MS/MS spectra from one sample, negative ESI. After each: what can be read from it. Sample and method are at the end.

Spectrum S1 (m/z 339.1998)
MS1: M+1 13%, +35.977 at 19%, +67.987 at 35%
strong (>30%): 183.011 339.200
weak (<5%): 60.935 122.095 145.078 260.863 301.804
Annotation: Best ion formula, uncertain: C19H31O3S-. Observed at 624 s. Energy setting: 40.

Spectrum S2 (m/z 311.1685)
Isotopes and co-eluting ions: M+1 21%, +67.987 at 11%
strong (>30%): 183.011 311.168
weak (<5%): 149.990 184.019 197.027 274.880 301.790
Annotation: Ion formula C17H27O3S-; adduct and structure open. A better scan would help confirm this. Observed at 485 s. Energy setting: 40.

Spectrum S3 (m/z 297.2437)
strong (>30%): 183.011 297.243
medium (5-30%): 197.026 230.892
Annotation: C18H33O3-; most likely C18H34O3 as [M-H]-. No structure assigned. The spectrum may be mixed. Observed at 692 s. Energy setting: 40.

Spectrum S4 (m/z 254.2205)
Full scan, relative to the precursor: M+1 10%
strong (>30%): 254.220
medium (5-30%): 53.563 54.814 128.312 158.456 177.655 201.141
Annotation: Best ion formula, uncertain: C16H29O2-. What was isolated is the M+1 isotope of that ion. Observed at 507 s. Energy setting: 40.

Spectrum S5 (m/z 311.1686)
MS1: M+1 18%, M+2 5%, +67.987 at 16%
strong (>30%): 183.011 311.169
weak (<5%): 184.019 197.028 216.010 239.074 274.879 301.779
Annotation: Best ion formula, uncertain: C17H27O3S-. The call may need more than this one scan. Observed at 670 s. Energy setting: 40.
Chance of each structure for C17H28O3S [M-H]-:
  4-undecan-3-ylbenzenesulfonic acid, CCCCCCCCC(CC)c1ccc(S(=O)(=O)O)cc1 9%
  4-undecan-6-ylbenzenesulfonic acid, CCCCCC(CCCCC)c1ccc(S(=O)(=O)O)cc1 8%
  C11-LAS, CCCCCCC(CCCC)c1ccc(S(=O)(=O)O)cc1 5%
  4-undecan-2-ylbenzenesulfonic acid, CCCCCCCCCC(C)c1ccc(S(=O)(=O)O)cc1 5%
  other 73%

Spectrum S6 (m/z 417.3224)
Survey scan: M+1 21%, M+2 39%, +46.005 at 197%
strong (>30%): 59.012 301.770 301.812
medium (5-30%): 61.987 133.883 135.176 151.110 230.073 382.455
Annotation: Best ion formula, uncertain: C23H45O6-. This ion alone may not settle the call. Some main peaks are unassigned, so the spectrum may be mixed. Observed at 514 s. Energy setting: 40.

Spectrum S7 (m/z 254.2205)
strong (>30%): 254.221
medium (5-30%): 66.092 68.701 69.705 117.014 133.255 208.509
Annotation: Best ion formula, uncertain: C16H29O2-. What was isolated is the M+1 isotope of that ion. Observed at 633 s. Energy setting: 40.

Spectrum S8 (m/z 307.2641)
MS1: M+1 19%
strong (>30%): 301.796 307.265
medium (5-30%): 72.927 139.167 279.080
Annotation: Best ion formula, uncertain: C20H35O2-. Observed at 525 s. Energy setting: 40.

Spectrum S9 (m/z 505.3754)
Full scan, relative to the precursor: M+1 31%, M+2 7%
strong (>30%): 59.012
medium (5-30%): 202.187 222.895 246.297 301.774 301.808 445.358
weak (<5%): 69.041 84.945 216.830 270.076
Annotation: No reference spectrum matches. Candidate ion formulas, none certain: C28H49N4O4- (score 0.10, explains 37%). Observed at 534 s. Energy setting: 40.

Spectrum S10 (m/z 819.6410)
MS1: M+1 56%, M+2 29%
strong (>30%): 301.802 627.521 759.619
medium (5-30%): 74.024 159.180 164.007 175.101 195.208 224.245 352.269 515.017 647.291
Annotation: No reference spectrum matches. No confident formula. Neutral losses: C2H4O2 to 759.619. Observed at 594 s. Energy setting: 40.

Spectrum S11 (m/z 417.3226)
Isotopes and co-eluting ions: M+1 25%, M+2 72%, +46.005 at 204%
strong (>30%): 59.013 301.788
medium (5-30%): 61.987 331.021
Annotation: Best ion formula, uncertain: C23H45O6-. This ion alone may not settle the call. Observed at 572 s. Energy setting: 40.

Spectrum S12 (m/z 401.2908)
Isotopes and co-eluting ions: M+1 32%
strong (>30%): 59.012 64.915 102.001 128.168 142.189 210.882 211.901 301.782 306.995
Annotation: Best ion formula, uncertain: C22H41O6-. Some main peaks are unassigned, so the spectrum may be mixed. Observed at 547 s. Energy setting: 40.

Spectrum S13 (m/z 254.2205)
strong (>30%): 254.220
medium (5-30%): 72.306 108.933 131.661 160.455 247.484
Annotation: Best ion formula, uncertain: C16H29O2-. What was isolated is the M+1 isotope of that ion. Observed at 548 s. Energy setting: 40.

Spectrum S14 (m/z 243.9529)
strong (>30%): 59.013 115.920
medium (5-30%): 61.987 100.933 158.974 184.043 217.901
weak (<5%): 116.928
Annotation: Reads as inorganic or metal-containing ion. Observed at 669 s. Energy setting: 40.

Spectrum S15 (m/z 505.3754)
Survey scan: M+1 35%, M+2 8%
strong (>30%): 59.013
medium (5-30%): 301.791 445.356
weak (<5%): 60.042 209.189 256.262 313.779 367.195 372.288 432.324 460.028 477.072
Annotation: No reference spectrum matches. Candidate ion formulas, none certain: C28H49N4O4- (score 0.27, explains 49%). Observed at 598 s. Energy setting: 40.

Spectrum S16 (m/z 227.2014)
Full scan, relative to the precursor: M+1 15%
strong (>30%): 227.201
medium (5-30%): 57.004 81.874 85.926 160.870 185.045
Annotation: Best ion formula, uncertain: C14H27O2-. Observed at 561 s. Energy setting: 40.

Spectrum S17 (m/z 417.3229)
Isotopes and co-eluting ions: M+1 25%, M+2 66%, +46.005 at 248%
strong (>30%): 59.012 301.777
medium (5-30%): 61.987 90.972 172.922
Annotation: Best ion formula, uncertain: C23H45O6-. This ion alone may not settle the call. Observed at 599 s. Energy setting: 40.

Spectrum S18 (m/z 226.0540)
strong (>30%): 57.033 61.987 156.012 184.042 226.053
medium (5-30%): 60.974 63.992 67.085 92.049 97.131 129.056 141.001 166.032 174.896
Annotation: Best ion formula, uncertain: C10H12NO3S-. The call may need more than this one scan. Observed at 658 s. Energy setting: 40.

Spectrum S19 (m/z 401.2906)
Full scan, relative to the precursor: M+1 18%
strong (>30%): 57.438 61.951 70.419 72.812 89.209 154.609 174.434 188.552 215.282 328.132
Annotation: Best ion formula, uncertain: C22H41O6-. A better scan would help confirm this. Some main peaks are unassigned, so the spectrum may be mixed. Observed at 512 s. Energy setting: 40.

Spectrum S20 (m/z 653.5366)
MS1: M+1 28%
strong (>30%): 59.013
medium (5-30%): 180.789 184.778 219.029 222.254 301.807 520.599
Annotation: Best ion formula, uncertain: C39H73O7-. Observed at 582 s. Energy setting: 40.

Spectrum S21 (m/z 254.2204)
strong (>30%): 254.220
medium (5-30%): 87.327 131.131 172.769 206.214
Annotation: Best ion formula, uncertain: C16H29O2-. What was isolated is the M+1 isotope of that ion. Observed at 682 s. Energy setting: 40.

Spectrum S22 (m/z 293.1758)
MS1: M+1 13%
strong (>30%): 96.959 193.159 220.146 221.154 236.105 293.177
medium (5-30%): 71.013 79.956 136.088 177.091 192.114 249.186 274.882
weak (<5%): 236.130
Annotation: Best ion formula, uncertain: C17H25O4-. The call may need more than this one scan. Observed at 484 s. Energy setting: 40.

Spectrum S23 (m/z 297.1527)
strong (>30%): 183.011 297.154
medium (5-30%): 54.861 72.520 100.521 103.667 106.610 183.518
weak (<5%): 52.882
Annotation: Ion formula C16H25O3S-; adduct and structure open. A better scan would help confirm this. The spectrum may be mixed. Observed at 540 s. Energy setting: 40.

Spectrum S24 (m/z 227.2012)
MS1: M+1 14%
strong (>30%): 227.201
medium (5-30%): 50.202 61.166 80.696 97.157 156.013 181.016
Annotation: Best ion formula, uncertain: C14H27O2-. A better scan would help confirm this. Observed at 492 s. Energy setting: 40.

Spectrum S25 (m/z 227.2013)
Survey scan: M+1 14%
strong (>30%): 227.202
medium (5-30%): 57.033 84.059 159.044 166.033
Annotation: Best ion formula, uncertain: C14H27O2-. Observed at 504 s. Energy setting: 40.

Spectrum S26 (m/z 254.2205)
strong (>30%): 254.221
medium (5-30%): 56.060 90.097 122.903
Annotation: Best ion formula, uncertain: C16H29O2-. What was isolated is the M+1 isotope of that ion. Observed at 592 s. Energy setting: 40.

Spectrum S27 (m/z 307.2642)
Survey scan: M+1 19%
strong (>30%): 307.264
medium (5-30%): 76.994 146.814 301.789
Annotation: Best ion formula, uncertain: C20H35O2-. Observed at 660 s. Energy setting: 40.

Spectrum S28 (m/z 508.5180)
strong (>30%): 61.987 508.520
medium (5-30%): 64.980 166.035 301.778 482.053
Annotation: Best ion formula, uncertain: C34H67O2-. What was isolated is the M+1 isotope of that ion. The spectrum may be mixed. Observed at 562 s. Energy setting: 40.

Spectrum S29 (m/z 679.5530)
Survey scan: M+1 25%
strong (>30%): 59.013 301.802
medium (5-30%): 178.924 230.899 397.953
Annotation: Reads as inorganic or metal-containing ion. Observed at 648 s. Energy setting: 40.

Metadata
MS platform: Thermo Q Exactive HF hybrid Orbitrap
Sample: run type: blank
Dataset: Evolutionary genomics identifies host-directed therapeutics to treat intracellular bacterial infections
